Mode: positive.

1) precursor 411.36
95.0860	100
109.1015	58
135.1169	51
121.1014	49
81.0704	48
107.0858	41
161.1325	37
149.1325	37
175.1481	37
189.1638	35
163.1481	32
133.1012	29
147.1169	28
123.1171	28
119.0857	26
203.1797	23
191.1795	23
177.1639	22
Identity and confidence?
Fragments with one fitting formula: 163.1481 C12H19+, 161.1325 C12H17+, 149.1325 C11H17+, 123.1171 C9H15+, 119.0857 C9H11+, 109.1015 C8H13+, 107.0858 C8H11+, 95.0860 C7H11+, 81.0704 C6H9+. Retention 7.5 min.

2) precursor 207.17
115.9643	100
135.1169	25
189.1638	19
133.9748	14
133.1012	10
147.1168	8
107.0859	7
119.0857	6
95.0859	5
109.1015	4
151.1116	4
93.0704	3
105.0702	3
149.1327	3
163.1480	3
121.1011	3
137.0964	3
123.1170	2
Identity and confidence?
Unassigned. Retention 7.5 min.

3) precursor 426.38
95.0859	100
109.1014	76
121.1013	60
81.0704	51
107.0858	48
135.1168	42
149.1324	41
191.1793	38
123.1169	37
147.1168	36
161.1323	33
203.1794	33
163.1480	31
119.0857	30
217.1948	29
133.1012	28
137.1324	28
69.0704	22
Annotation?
Fragments with one fitting formula: 163.1480 C12H19+, 161.1323 C12H17+, 149.1324 C11H17+, 137.1324 C10H17+, 123.1169 C9H15+, 119.0857 C9H11+, 109.1014 C8H13+, 107.0858 C8H11+, 95.0859 C7H11+, 81.0704 C6H9+, 69.0704 C5H9+. Retention 7.4 min.

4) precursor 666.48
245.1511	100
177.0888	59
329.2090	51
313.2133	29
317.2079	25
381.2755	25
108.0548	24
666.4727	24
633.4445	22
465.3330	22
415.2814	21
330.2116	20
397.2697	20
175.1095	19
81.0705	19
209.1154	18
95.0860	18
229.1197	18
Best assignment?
Fragments with one fitting formula: 95.0860 C7H11+, 81.0705 C6H9+. Retention 7.5 min.

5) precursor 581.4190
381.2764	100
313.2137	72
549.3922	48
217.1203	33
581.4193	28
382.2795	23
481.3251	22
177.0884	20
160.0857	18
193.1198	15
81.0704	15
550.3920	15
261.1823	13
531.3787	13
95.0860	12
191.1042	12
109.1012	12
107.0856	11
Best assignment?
Fragments with one fitting formula: 109.1012 C8H13+, 107.0856 C8H11+, 95.0860 C7H11+, 81.0704 C6H9+. Retention 7.5 min.

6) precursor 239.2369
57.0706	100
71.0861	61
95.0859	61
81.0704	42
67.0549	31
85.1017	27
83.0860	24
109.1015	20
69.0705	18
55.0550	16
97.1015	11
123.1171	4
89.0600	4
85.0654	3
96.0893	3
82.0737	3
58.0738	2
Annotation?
Fragments with one fitting formula: 109.1015 C8H13+, 97.1015 C7H13+, 95.0859 C7H11+, 85.1017 C6H13+, 83.0860 C6H11+, 81.0704 C6H9+, 71.0861 C5H11+, 69.0705 C5H9+, 67.0549 C5H7+. Retention 7.4 min.

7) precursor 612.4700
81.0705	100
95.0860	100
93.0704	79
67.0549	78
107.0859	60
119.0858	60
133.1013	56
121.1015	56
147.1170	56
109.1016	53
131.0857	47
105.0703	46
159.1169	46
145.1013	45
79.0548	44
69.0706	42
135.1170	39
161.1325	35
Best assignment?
The ion is C39H63O5+. What was isolated is the M+1 isotope of that ion. Estimated probability 0.96. Retention 7.5 min.

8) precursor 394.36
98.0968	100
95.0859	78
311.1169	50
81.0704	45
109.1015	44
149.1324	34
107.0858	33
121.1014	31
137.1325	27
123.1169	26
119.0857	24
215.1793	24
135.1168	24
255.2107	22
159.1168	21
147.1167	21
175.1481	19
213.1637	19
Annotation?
Fragments with one fitting formula: 159.1168 C12H15+, 149.1324 C11H17+, 137.1325 C10H17+, 123.1169 C9H15+, 119.0857 C9H11+, 109.1015 C8H13+, 107.0858 C8H11+, 98.0968 C6H12N+, 95.0859 C7H11+, 81.0704 C6H9+. Retention 7.5 min.

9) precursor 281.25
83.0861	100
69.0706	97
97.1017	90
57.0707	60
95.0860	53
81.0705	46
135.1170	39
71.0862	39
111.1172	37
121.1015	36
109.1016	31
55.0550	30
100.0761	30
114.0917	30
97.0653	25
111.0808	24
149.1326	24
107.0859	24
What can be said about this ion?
Fragments with one fitting formula: 97.0653 C6H9O+, 83.0861 C6H11+, 81.0705 C6H9+. Retention 7.4 min.

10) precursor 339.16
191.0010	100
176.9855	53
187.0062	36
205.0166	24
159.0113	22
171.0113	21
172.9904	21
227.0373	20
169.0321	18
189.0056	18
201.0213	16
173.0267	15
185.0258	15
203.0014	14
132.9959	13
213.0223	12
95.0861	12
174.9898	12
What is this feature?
Fragments with one fitting formula: 95.0861 C7H11+. Retention 7.4 min.

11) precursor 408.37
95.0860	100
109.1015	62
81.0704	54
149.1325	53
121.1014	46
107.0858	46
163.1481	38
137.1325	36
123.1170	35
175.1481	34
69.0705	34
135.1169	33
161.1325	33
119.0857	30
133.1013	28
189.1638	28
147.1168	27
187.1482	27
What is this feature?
Best ion formula, uncertain: C30H47+. What was isolated is the M+1 isotope of that ion. Estimated probability 0.84. Retention 7.4 min.

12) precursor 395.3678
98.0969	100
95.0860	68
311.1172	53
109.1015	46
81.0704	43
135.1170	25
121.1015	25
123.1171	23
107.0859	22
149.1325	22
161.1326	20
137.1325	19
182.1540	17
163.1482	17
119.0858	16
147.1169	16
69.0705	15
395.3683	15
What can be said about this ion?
Fragments with one fitting formula: 163.1482 C12H19+, 161.1326 C12H17+, 149.1325 C11H17+, 137.1325 C10H17+, 123.1171 C9H15+, 119.0858 C9H11+, 109.1015 C8H13+, 107.0859 C8H11+, 98.0969 C6H12N+, 95.0860 C7H11+, 81.0704 C6H9+. Retention 7.4 min.

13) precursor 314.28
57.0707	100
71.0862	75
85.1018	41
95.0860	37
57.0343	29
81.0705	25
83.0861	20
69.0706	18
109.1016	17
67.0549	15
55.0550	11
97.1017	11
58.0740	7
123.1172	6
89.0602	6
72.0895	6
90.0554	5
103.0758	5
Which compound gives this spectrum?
Fragments with one fitting formula: 123.1172 C9H15+, 109.1016 C8H13+, 97.1017 C7H13+, 95.0860 C7H11+, 90.0554 C3H8NO2+, 89.0602 C4H9O2+, 85.1018 C6H13+, 83.0861 C6H11+, 81.0705 C6H9+. Retention 7.4 min.

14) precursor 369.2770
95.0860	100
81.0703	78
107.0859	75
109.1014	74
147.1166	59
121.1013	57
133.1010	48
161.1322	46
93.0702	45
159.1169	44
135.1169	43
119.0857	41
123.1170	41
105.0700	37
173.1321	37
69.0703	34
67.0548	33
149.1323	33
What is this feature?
Fragments with one fitting formula: 173.1321 C13H17+, 161.1322 C12H17+, 159.1169 C12H15+, 149.1323 C11H17+, 123.1170 C9H15+, 119.0857 C9H11+, 109.1014 C8H13+, 107.0859 C8H11+, 105.0700 C8H9+, 95.0860 C7H11+, 93.0702 C7H9+, 81.0703 C6H9+, 69.0703 C5H9+, 67.0548 C5H7+. Retention 7.5 min.

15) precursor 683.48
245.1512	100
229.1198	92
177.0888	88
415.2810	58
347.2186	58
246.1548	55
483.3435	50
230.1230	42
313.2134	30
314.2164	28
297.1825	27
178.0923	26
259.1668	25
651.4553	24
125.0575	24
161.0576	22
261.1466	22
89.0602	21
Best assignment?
Fragments with one fitting formula: 89.0602 C4H9O2+. Commonly read as 89.0602 (polyethylene glycol unit), though other structures fit. Retention 7.3 min.

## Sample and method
Organism: Euphorbiaceae
Acquired on: Q-Exactive Plus
Preparation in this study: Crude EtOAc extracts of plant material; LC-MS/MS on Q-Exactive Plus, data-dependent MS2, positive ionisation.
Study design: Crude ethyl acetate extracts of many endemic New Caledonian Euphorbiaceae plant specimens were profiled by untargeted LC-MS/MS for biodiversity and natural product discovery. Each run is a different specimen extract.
Method: Q-Exactive Plus, ddMS2, positive mode
Extract: ethyl acetate
Material: plant crude extract
Setting: New Caledonia
Study: New Caledonian Euphorbiaceae part2
